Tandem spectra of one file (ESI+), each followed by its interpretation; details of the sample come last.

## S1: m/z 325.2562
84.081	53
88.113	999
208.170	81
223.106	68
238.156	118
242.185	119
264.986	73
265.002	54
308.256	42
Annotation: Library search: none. No formula scored well. Low-mass fragments fit 88.113 C5H14N+, 84.081 C5H10N+. Elutes at 853 s.

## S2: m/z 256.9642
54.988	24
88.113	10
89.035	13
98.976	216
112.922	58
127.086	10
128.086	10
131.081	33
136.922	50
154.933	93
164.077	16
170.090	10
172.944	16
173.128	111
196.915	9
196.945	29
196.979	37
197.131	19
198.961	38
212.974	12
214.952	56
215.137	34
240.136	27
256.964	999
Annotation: Likely inorganic or metal-containing ion. Elutes at 1078 s.

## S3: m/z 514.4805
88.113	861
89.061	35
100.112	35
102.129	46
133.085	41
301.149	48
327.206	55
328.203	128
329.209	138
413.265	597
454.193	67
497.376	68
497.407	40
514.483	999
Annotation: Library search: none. No formula scored well. Low-mass fragments fit 102.129 C6H16N+, 88.113 C5H14N+. Elutes at 1060 s.

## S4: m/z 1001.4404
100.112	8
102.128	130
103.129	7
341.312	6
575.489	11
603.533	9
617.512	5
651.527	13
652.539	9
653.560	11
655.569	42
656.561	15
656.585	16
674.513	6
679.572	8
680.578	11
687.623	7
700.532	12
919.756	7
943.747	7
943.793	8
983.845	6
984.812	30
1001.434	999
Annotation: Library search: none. No formula scored well. Low-mass fragments fit 102.128 C6H16N+, 100.112 C6H14N+. Elutes at 627 s.

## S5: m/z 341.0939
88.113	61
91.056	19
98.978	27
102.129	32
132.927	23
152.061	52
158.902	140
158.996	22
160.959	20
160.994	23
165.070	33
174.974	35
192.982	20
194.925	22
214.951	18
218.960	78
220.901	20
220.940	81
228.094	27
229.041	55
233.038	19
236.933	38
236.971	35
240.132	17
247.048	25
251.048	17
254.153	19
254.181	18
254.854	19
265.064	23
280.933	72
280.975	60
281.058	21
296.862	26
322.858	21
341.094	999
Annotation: Best ion formula, uncertain: C19H18O4P+. Elutes at 1079 s.

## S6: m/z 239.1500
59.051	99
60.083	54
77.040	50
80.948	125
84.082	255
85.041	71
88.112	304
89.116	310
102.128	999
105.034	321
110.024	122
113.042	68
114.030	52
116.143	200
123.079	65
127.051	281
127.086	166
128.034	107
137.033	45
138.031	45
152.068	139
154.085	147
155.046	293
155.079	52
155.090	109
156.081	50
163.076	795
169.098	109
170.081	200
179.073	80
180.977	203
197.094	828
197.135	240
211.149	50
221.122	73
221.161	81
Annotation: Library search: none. No formula scored well. Low-mass fragments fit 116.143 C7H18N+, 110.024 C5H4NO2+, 102.128 C6H16N+, 88.112 C5H14N+, 85.041 C3H5N2O+, 84.082 C5H10N+. Elutes at 806 s.

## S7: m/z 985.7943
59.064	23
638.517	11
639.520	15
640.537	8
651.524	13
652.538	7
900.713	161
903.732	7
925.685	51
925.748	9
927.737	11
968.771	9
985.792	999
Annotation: Best ion formula, uncertain: C63H105N2O6+. Another ion of the same compound would help confirm this. Elutes at 597 s.

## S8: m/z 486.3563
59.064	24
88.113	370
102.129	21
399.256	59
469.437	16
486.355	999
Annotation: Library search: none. Tentative formulas, best first: C30H48NO4+ 0.11. Low-mass fragments fit 88.113 C5H14N+. Elutes at 837 s.

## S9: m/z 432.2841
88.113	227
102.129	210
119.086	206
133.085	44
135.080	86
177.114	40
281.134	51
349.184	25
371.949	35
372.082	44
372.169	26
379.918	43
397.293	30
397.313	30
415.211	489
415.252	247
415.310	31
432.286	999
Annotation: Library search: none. No formula scored well. Low-mass fragments fit 119.086 C9H11+, 102.129 C6H16N+, 88.113 C5H14N+. Elutes at 994 s.

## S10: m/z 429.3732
88.113	34
102.128	32
103.132	11
137.096	9	C9H13O+
149.096	18	C10H13O+
163.111	37	C11H15O+
165.091	184	C10H13O2+
175.111	12	C12H15O+
177.090	20
187.112	8	C13H15O+
191.106	26
201.127	8
205.122	28	C13H17O2+
219.137	15
233.153	8	C15H21O2+
289.216	8	C19H29O2+
303.231	11
371.160	11
373.308	8
383.331	11	C27H43O+ loss of C2H6O
401.343	12	C27H45O2+ loss of C2H4
411.359	15
429.372	999	precursor
Annotation: The ion is C29H49O2+. Class: Prenol lipids. This scan alone may not settle the call. Elutes at 725 s.
Chance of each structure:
Cc1c(C)c2c(c(C)c1O)C=CC(C)(CCCC(C)CCCC(C)CCCC(C)C)O2 as [M+H]+ 0.11
Tocopherylquinone, CC1=C(C)C(=O)C(CCC(C)(O)CCCC(C)CCCC(C)CCCC(C)C)=C(C)C1=O as [M+H-H2O]+ 0.08
Cc1c(C)c2c(c(C)c1O)CCC(C)(CCCC(C)CCCC(C)CCCC(C)(C)O)O2 as [M+H-H2O]+ 0.04
13-hydroxy-alpha-tocopherol, Cc1c(C)c2c(c(C)c1O)CCC(C)(CCCC(C)CCCC(C)CCCC(C)CO)O2 as [M+H-H2O]+ 0.03
not listed 0.74

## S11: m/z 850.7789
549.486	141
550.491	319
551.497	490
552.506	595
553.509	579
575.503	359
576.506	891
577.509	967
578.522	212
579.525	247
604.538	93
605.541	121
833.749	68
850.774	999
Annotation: The ion is C53H102NO6+. The selected precursor is its M+2 isotope peak. Elutes at 621 s.

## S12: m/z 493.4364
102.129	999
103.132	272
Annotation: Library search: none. Tentative formulas, best first: C30H57N2O3+ 0.25. Low-mass fragments fit 102.129 C6H16N+. Elutes at 778 s.

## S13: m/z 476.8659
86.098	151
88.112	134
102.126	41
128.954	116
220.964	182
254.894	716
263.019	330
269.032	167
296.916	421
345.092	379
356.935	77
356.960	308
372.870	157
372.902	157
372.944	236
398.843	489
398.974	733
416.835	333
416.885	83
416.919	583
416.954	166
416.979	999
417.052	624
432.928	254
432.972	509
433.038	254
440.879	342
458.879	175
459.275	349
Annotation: Likely inorganic or metal-containing ion. Elutes at 1017 s.

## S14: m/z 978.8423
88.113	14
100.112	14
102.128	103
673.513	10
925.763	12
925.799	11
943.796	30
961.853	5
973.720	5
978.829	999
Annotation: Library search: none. No formula scored well. Low-mass fragments fit 102.128 C6H16N+, 100.112 C6H14N+, 88.113 C5H14N+. Elutes at 594 s.

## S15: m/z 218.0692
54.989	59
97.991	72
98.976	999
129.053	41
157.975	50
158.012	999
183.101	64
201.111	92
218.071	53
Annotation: Likely calcium adduct ion: CaC7H16NO4+. Elutes at 737 s.

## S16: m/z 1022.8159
88.114	9
311.235	5
339.288	26	C21H39O3+
647.503	6	C43H67O4+
649.518	53	C43H69O4+
677.549	110	C45H73O4+
699.524	6
701.532	8
723.534	21	C49H71O4+
917.842	13
935.850	5
962.742	15	C64H98O6+•
1005.789	26	C67H105O6+ loss of NH3
1019.512	6
1022.813	999	precursor
Annotation: Likely formula C67H104O6 ([M+NH4]+, ion C67H108NO6+). Class: Glycerolipids. Elutes at 609 s.

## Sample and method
Organism: Rattus norvegicus
Study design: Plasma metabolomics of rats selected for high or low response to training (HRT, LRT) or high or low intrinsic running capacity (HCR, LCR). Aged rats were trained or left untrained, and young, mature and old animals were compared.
Strain: low capacity runner (LCR)
Material: plasma
Time: 14 week of age
Method: RP LC-QTOF
Sex: Male
Treatment: untrained control
Study: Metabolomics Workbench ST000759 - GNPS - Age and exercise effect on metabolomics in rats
